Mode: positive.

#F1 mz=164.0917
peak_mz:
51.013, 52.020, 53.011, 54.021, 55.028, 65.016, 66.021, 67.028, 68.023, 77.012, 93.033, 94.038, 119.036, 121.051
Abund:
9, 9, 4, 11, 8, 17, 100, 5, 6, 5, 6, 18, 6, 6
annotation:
-, C3H2N+, -, -, C2H3N2+, -, -, C3H3N2+ loss of C4H7N3, -, C4HN2+ loss of C3H9N3, -, -, C5H3N4+ loss of C2H7N, C5H5N4+ loss of C2H5N
Call: [M+H]+ of C7H9N5, probably 6-dimethylaminopurine, CN(C)c1ncnc2nc[nH]c12. Estimated probability 0.86. It comes off at 0.6 min.
Possible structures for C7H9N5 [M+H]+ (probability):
  6-dimethylaminopurine, CN(C)c1ncnc2nc[nH]c12 86%
  other 14%

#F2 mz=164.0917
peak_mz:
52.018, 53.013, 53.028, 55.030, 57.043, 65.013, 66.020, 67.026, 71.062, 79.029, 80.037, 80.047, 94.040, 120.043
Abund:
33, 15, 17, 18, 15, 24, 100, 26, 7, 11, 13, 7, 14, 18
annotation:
C3H2N+, C2HN2+, -, C2H3N2+, -, C3HN2+ loss of C4H9N3, -, -, C3H7N2+ loss of C4H3N3, C4H3N2+ loss of C3H7N3, -, -, C4H4N3+ loss of C3H6N2, -
Call: [M+H]+ of C7H9N5, probably 6-dimethylaminopurine, CN(C)c1ncnc2nc[nH]c12. Estimated probability 0.85. It comes off at 0.6 min.
Possible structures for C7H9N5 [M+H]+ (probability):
  6-dimethylaminopurine, CN(C)c1ncnc2nc[nH]c12 85%
  other 15%

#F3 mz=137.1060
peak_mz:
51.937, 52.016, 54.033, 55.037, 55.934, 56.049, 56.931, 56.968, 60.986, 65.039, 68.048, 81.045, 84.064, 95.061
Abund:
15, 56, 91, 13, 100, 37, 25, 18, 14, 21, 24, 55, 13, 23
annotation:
-, C3H2N+ loss of C5H11N, C3H4N+ loss of C5H9N, -, -, C3H6N+ loss of C5H7N, -, -, -, C5H5+ loss of C3H8N2, C4H6N+ loss of C4H7N, C4H5N2+ loss of C4H8, -, C5H7N2+ loss of C3H6
Call: C8H13N2+; most likely C8H12N2 as [M+H]+. No structure assigned. Estimated probability 0.82. It comes off at 0.6 min.

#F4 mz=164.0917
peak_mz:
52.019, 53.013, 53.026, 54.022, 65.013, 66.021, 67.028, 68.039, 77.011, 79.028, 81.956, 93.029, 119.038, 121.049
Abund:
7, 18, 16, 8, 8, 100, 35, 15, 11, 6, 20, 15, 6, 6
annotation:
C3H2N+, C2HN2+, -, -, C3HN2+ loss of C4H9N3, -, C3H3N2+ loss of C4H7N3, -, -, C4H3N2+ loss of C3H7N3, -, -, -, -
Call: [M+H]+ of C7H9N5, probably 6-dimethylaminopurine, CN(C)c1ncnc2nc[nH]c12. Estimated probability 0.86. It comes off at 0.6 min.
Possible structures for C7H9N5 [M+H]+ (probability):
  6-dimethylaminopurine, CN(C)c1ncnc2nc[nH]c12 86%
  other 14%

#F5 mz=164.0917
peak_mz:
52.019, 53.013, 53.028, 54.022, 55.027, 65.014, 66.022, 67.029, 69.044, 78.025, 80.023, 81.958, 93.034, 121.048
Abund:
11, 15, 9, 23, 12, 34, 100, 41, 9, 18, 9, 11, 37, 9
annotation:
C3H2N+, C2HN2+, -, -, -, C3HN2+ loss of C4H9N3, -, C3H3N2+ loss of C4H7N3, C3H5N2+ loss of C4H5N3, -, C3H2N3+ loss of C4H8N2, -, -, -
Call: [M+H]+ of C7H9N5, probably 6-dimethylaminopurine, CN(C)c1ncnc2nc[nH]c12. Estimated probability 0.85. It comes off at 0.6 min.
Possible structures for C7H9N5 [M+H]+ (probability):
  6-dimethylaminopurine, CN(C)c1ncnc2nc[nH]c12 85%
  other 15%

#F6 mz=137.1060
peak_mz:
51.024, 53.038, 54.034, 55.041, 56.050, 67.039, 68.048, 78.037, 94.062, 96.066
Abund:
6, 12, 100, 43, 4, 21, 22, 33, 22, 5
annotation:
-, C4H5+ loss of C4H8N2, C3H4N+ loss of C5H9N, -, -, -, C4H6N+ loss of C4H7N, -, -, -
Call: C8H13N2+; most likely C8H12N2 as [M+H]+. No structure assigned. A better scan would help confirm this. Estimated probability 0.74. It comes off at 0.6 min.
Possible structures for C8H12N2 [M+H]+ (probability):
  2,3,5,6-Tetramethylpyrazine, Cc1nc(C)c(C)nc1C 14%
  Octanedinitrile, N#CCCCCCCC#N 5%
  other 81%

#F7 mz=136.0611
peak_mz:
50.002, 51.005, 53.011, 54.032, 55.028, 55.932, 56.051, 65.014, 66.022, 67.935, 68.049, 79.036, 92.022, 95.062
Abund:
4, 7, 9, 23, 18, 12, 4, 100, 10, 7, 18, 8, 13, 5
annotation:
-, -, -, -, C2H3N2+ loss of C3H3N3, -, -, C3HN2+ loss of C2H5N3, -, -, -, -, -, -
Call: Best ion formula, uncertain: C5H6N5+. A better scan would help confirm this. Estimated probability 0.89. It comes off at 0.6 min.

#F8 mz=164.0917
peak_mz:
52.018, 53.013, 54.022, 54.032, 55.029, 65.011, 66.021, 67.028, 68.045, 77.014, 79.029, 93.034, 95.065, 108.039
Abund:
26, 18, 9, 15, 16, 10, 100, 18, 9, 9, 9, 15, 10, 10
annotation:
C3H2N+, C2HN2+, -, C3H4N+, C2H3N2+, -, -, C3H3N2+ loss of C4H7N3, -, C4HN2+ loss of C3H9N3, C4H3N2+ loss of C3H7N3, -, -, -
Call: [M+H]+ of C7H9N5, probably 6-dimethylaminopurine, CN(C)c1ncnc2nc[nH]c12. Estimated probability 0.78. It comes off at 0.6 min.
Possible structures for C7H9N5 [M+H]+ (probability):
  6-dimethylaminopurine, CN(C)c1ncnc2nc[nH]c12 78%
  other 22%

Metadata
Organism or sample type: Antarctic bacteria
Mass spectrometer: Agilent QTOF
Medium: YES
Data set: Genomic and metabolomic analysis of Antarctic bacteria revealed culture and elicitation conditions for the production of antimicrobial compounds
Tags: Metabolome, Antarctic, Bacteria
